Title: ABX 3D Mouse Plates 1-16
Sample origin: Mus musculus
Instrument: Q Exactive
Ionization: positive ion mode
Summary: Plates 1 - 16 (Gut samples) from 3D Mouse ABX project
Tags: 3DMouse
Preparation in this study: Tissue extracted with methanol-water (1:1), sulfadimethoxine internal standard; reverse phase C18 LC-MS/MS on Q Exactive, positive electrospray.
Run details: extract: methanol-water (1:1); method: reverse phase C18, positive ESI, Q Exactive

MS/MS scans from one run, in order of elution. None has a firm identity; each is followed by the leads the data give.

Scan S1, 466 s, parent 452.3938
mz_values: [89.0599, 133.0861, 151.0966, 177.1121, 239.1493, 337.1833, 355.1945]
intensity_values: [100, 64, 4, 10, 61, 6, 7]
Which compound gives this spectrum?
[M+NH4]+ of C24H50O6; probably CCCCCCCCCCCCCCOCCOCCOCCOCCOCCO or a near isomer. Likely class: Organooxygen compounds.
Peak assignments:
239.1493 C10H23O6+
151.0966 C6H15O4+
Chance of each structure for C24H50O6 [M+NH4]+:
CCCCCCCCCCCCCCOCCOCCOCCOCCOCCO (0.74)
other (0.26)

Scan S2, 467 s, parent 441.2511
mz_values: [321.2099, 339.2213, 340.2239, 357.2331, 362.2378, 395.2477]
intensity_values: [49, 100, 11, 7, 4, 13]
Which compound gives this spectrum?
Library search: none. Ranked ion formulas (unconfirmed): C22H38N2O5P+ (score 0.13, explains 78%).

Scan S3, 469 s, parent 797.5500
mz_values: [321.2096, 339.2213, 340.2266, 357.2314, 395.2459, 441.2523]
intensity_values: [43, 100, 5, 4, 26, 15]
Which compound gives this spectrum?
Best ion formula, uncertain: C42H82N2NaO6S2+. Another ion of the same compound would help confirm this.
Peak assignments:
339.2213 C16H35O5S+
321.2096 C16H33O4S+

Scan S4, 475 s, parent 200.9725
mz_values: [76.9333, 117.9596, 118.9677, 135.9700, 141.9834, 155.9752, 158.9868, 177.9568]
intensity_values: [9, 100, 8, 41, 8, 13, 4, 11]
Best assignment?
Likely inorganic or metal-containing ion.

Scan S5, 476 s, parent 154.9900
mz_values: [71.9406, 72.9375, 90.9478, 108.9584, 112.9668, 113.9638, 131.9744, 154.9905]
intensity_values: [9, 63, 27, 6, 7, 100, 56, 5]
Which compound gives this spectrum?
Likely inorganic or metal-containing ion.

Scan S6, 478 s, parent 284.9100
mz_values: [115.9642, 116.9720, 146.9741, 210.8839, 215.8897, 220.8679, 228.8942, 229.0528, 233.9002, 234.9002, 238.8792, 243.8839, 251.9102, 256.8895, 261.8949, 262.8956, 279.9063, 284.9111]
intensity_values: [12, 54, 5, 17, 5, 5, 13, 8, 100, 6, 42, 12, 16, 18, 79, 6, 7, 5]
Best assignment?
Likely inorganic or metal-containing ion.

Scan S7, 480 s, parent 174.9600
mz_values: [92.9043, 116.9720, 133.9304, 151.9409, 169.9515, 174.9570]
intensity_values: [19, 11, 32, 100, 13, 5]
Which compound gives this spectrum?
Likely inorganic or metal-containing ion.

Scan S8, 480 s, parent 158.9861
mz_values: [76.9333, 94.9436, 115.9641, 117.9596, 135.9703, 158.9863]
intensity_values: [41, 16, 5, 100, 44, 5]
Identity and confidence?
Likely inorganic or metal-containing ion.

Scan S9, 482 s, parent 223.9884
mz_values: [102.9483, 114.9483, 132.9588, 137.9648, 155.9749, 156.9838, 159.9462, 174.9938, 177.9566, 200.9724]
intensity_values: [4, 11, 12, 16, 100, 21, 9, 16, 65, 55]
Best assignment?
Likely inorganic or metal-containing ion.

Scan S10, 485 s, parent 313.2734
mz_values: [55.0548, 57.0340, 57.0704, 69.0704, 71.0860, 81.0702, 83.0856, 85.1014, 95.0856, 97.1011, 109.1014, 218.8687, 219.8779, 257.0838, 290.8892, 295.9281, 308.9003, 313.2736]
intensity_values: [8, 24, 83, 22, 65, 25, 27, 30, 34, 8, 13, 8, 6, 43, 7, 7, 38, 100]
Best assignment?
Likely the lipid MG 16:0 (C19H38O4, [M+H-H2O]+).
Peak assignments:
313.2736 C19H37O3+ precursor
109.1014 C8H13+
97.1011 C7H13+
95.0856 C7H11+
85.1014 C6H13+
83.0856 C6H11+
81.0702 C6H9+
71.0860 C5H11+
69.0704 C5H9+
57.0704 C4H9+
57.0340 C3H5O+
55.0548 C4H7+

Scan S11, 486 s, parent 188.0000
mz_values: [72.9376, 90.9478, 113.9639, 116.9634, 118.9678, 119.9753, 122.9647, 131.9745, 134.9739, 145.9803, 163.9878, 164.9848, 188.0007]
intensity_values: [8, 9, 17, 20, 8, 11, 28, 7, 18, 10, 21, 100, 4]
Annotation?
Likely inorganic or metal-containing ion.

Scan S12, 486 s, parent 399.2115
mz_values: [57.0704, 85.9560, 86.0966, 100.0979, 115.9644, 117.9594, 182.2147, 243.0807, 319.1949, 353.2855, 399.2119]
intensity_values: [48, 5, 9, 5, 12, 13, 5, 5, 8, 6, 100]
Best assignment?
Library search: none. No formula scored well. Low-mass fragments fit 86.0966 C5H12N+, 57.0704 C4H9+.

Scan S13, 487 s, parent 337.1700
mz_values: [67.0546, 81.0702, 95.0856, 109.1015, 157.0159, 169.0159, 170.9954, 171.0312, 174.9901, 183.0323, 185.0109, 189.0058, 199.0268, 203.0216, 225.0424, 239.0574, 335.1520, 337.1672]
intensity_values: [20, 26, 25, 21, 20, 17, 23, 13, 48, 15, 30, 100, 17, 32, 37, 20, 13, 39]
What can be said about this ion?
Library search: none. No formula scored well. Low-mass fragments fit 109.1015 C8H13+, 95.0856 C7H11+, 81.0702 C6H9+, 67.0546 C5H7+.

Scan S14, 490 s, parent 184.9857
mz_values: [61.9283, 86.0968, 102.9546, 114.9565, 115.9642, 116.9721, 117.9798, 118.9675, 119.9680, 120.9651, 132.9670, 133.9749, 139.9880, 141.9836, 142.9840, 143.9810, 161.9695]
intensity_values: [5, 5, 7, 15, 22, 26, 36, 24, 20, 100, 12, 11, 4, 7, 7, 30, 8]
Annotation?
Likely inorganic or metal-containing ion. A better scan would help confirm this.

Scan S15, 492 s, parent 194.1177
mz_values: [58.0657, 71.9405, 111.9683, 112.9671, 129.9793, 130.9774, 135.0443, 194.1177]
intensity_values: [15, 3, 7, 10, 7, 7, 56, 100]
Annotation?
C11H16NO2+; most likely C11H16NO2 as [M]+. No structure assigned.
Peak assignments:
194.1177 C11H16NO2+ precursor
135.0443 C8H7O2+ loss of C3H9N
58.0657 C3H8N+
Chance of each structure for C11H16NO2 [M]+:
(4-carboxyphenyl)methyl-trimethylazanium, C[N+](C)(C)Cc1ccc(C(=O)O)cc1 (0.50)
other (0.50)

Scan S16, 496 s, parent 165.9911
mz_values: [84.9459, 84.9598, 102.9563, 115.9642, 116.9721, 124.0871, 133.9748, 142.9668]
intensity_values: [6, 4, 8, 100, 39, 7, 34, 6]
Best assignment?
Likely inorganic or metal-containing ion.

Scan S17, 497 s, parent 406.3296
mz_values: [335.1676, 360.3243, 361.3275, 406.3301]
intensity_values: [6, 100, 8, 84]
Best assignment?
Composition C23H45NNaO3+; not identified further. A better scan would help confirm this.
Peak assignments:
406.3301 C23H45NNaO3+ precursor
360.3243 C22H43NNaO+ loss of CH2O2
Chance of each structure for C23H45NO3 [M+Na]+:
Serinolamide A, CCCCCCCCCCCCCC=CCCC(=O)N(C)C(CO)COC (0.21)
other (0.79)

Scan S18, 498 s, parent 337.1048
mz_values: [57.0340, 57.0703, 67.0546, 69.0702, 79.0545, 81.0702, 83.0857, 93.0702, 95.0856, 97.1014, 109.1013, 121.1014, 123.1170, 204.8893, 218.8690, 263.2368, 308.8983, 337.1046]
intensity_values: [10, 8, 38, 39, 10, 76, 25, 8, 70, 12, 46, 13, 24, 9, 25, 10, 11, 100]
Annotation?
C18H18NaO5+; most likely C18H18O5 as [M+Na]+. No structure assigned.
Peak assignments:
337.1046 C18H18NaO5+ precursor
121.1014 C9H13+
109.1013 C8H13+
97.1014 C7H13+
95.0856 C7H11+
93.0702 C7H9+
83.0857 C6H11+
81.0702 C6H9+
79.0545 C6H7+
69.0702 C5H9+
67.0546 C5H7+
57.0703 C4H9+
57.0340 C3H5O+

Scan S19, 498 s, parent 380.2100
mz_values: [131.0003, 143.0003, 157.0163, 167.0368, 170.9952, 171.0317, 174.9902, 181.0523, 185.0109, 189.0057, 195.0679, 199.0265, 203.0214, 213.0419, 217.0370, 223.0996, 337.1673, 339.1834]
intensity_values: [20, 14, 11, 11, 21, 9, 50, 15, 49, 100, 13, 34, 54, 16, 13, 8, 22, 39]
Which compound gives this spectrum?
Likely metal adduct ion.

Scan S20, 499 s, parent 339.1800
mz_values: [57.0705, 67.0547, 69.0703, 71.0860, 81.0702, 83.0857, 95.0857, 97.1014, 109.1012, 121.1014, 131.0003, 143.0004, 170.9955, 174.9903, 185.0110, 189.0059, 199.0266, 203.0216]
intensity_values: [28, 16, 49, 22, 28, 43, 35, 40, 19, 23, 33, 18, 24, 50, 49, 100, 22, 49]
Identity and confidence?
Best ion formula, uncertain: C18H27O6+. This spectrum alone may not be enough to confirm it.
Peak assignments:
121.1014 C9H13+
109.1012 C8H13+
97.1014 C7H13+
95.0857 C7H11+
83.0857 C6H11+
81.0702 C6H9+
71.0860 C5H11+
69.0703 C5H9+
67.0547 C5H7+
57.0705 C4H9+
Chance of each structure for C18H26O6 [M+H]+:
bis(3-hydroxy-2,2-dimethylpropyl) benzene-1,4-dicarboxylate, CC(C)(CO)COC(=O)c1ccc(C(=O)OCC(C)(C)CO)cc1 (0.13)
bis(5-hydroxypentyl) benzene-1,4-dicarboxylate, O=C(OCCCCCO)c1ccc(C(=O)OCCCCCO)cc1 (0.09)
other (0.78)

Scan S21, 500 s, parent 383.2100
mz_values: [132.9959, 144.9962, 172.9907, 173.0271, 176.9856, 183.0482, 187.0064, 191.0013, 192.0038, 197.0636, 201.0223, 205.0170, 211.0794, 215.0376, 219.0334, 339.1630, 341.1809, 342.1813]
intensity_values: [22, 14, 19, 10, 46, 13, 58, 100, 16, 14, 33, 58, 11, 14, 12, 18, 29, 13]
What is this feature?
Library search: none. Ranked ion formulas (unconfirmed): C17H35O7S+ (score 0.58, explains 68%). If right, neutral C17H34O7S, [M+H]+. Assuming C17H35O7S+: assigned ions: 205.0170 C7H9O5S+, 201.0223 C8H9O4S+, 197.0636 C10H13O2S+, 191.0013 C6H7O5S+, 187.0064 C7H7O4S+, 183.0482 C9H11O2S+, 176.9856 C5H5O5S+, 173.0271 C7H9O3S+, 172.9907 C6H5O4S+, 144.9962 C5H5O3S+, 132.9959 C4H5O3S+.

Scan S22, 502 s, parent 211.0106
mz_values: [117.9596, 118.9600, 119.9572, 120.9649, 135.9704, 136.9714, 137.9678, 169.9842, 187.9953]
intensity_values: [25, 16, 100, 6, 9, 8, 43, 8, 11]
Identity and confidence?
Likely inorganic or metal-containing ion.

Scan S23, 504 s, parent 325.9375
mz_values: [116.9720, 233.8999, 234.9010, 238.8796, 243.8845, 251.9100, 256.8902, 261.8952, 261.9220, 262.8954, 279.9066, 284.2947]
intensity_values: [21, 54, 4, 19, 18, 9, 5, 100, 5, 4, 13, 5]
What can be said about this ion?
Likely inorganic or metal-containing ion.

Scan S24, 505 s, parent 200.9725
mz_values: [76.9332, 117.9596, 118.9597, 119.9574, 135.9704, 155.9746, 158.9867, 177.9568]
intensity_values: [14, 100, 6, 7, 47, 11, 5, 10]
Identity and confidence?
Likely inorganic or metal-containing ion.

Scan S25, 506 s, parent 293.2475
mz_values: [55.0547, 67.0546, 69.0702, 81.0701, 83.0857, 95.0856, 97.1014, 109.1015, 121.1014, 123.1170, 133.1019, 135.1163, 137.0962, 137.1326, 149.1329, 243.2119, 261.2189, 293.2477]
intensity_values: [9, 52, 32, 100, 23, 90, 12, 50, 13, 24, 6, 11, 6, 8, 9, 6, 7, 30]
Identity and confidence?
Tentatively the lipid FA 18:3 methyl ester (C19H32O2, [M+H]+).
Peak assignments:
293.2477 C19H33O2+ precursor
243.2119 C18H27+ loss of CH6O2
149.1329 C11H17+
137.1326 C10H17+
137.0962 C9H13O+
135.1163 C10H15+
133.1019 C10H13+
123.1170 C9H15+
121.1014 C9H13+
109.1015 C8H13+
97.1014 C7H13+
95.0856 C7H11+
83.0857 C6H11+
81.0701 C6H9+
69.0702 C5H9+
67.0546 C5H7+
55.0547 C4H7+
